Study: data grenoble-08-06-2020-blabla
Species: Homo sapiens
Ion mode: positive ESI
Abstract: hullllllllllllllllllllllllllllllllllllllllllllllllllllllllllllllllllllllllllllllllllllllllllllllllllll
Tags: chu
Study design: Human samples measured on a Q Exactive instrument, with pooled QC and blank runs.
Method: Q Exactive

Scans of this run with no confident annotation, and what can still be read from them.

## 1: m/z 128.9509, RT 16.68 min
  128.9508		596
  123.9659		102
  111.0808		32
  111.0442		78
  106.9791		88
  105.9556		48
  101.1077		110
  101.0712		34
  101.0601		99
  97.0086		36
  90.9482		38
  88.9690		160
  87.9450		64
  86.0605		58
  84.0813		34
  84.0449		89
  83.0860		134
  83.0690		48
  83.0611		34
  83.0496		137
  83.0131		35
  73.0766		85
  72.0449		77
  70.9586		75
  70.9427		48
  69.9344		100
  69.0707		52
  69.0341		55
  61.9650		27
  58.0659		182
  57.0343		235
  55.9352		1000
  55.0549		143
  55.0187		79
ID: Likely inorganic or metal-containing ion. A better scan would help confirm this.

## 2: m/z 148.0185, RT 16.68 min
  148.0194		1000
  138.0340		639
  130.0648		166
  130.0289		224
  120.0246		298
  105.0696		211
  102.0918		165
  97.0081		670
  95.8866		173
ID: Likely metal adduct ion.

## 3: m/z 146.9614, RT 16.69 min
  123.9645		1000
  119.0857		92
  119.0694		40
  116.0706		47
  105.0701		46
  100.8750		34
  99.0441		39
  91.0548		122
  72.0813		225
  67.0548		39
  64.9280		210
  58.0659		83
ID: Likely inorganic or metal-containing ion. A better scan would help confirm this.
